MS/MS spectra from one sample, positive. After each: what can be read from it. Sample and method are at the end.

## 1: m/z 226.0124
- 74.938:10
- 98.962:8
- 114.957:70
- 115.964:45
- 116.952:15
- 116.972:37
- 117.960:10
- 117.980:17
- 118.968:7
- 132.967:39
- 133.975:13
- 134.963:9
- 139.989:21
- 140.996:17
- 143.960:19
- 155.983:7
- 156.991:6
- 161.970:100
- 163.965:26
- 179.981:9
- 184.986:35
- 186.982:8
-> Likely inorganic or metal-containing ion. Confidence 0.80. RT 6.6 min.

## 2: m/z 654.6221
- 57.071:26 <C4H9+>
- 60.045:91
- 61.011:79
- 67.055:42 <C5H7+>
- 69.070:34 <C5H9+>
- 70.066:31
- 81.070:77 <C6H9+>
- 83.086:43 <C6H11+>
- 95.086:89 <C7H11+>
- 97.101:42 <C7H13+>
- 109.102:54 <C8H13+>
- 123.117:26 <C9H15+>
- 264.269:54 <C18H34N+>
- 266.285:83 <C18H36N+>
- 282.280:87 <C18H36NO+>
- 297.262:50
- 300.290:28 <C18H38NO2+>
- 314.288:100
- 315.291:27
- 342.319:32
- 636.612:44
- 638.610:41
-> Best ion formula, uncertain: C44H80NO2+. This spectrum alone may not be enough to confirm it. Confidence 0.53. RT 6.5 min.

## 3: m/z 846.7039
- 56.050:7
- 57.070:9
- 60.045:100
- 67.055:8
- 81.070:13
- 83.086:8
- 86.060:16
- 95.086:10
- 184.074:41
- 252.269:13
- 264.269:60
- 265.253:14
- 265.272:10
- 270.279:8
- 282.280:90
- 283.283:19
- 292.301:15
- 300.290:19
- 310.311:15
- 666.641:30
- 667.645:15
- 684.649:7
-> Neutral losses: C6H12O6 to 666.641. Fragments with one fitting formula: 95.086 C7H11+, 86.060 C4H8NO+, 83.086 C6H11+, 81.070 C6H9+, 67.055 C5H7+, 60.045 C2H6NO+, 57.070 C4H9+, 56.050 C3H6N+. RT 6.5 min.

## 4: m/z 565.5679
- 60.045:4 <C2H6NO+>
- 264.269:11 <C18H34N+>
- 281.296:29 <C18H37N2+>
- 282.280:100 <C18H36NO+>
- 283.283:20
- 299.306:19 <C18H39N2O+>
- 300.310:4
- 309.327:28 <C20H41N2+>
- 310.311:90 <C20H40NO+>
- 311.314:20
- 327.337:20 <C20H43N2O+>
- 328.341:5
- 565.568:6 <precursor>
-> [M+H]+ of C36H72N2O2; probably N-[2-(hexadecanoylamino)ethyl]octadecanamide, CCCCCCCCCCCCCCCCCC(=O)NCCNC(=O)CCCCCCCCCCCCCCC or a near isomer. Class: Fatty Acyls. Confidence 0.73. RT 6.6 min.
Structure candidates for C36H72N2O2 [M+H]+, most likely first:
  73% N-[2-(hexadecanoylamino)ethyl]octadecanamide, CCCCCCCCCCCCCCCCCC(=O)NCCNC(=O)CCCCCCCCCCCCCCC
  27% other

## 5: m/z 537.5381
- 264.269:4 <C18H34N+>
- 281.296:31 <C18H37N2+>
- 282.280:100 <C18H36NO+>
- 283.283:20
- 299.306:21 <C18H39N2O+>
- 300.310:4
-> [M+H]+ of C34H68N2O2; a weak lead is N-[2-(hexadecanoylamino)ethyl]hexadecanamide, CCCCCCCCCCCCCCCC(=O)NCCNC(=O)CCCCCCCCCCCCCCC or something close to it. Class: Fatty Acyls. Confidence 0.68. RT 6.5 min.
Structure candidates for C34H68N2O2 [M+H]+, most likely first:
  68% N-[2-(hexadecanoylamino)ethyl]hexadecanamide, CCCCCCCCCCCCCCCC(=O)NCCNC(=O)CCCCCCCCCCCCCCC
  32% other

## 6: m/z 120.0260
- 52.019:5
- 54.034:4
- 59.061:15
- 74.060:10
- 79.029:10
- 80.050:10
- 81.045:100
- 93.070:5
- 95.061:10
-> Not annotated. RT 6.5 min.

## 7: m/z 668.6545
- 57.070:17 <C4H9+>
- 60.045:100 <C2H6NO+>
- 67.055:20 <C5H7+>
- 69.070:21 <C5H9+>
- 70.066:12 <C4H8N+>
- 71.086:15 <C5H11+>
- 81.070:30 <C6H9+>
- 83.086:23 <C6H11+>
- 95.086:43 <C7H11+>
- 97.101:22 <C7H13+>
- 109.102:19 <C8H13+>
- 254.285:10 <C17H36N+>
- 264.269:37 <C18H34N+>
- 266.285:60 <C18H36N+>
- 282.280:36 <C18H36NO+>
- 284.295:58 <C18H38NO+>
- 285.299:11
- 300.290:19 <C18H38NO2+>
- 348.294:13
- 606.619:16 <C40H80NO2+>
- 650.645:55 <C42H84NO3+>
- 651.649:33
-> C42H86NO4+; most likely C42H85NO4 as [M+H]+. No structure assigned. Class: Sphingolipids. Confidence 0.98. RT 6.5 min.

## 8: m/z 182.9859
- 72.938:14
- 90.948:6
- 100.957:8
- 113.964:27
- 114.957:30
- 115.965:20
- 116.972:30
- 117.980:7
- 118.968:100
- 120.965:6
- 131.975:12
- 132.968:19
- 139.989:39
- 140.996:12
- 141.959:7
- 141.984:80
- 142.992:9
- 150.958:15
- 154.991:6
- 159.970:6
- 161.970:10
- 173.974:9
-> Likely inorganic or metal-containing ion. Confidence 0.80. RT 6.5 min.

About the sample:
Organism or sample type: Mus musculus
Mass spectrometer: Q Exactive
Study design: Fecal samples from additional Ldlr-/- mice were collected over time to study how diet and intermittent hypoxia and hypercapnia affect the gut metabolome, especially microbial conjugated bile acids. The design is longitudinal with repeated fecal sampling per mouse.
Preparation in this study: Fecal extracts analysed by untargeted LC-MS/MS on a Q Exactive; raw data converted to mzXML and processed with GNPS and MZmine feature detection.
Sample metadata: material: feces
Study: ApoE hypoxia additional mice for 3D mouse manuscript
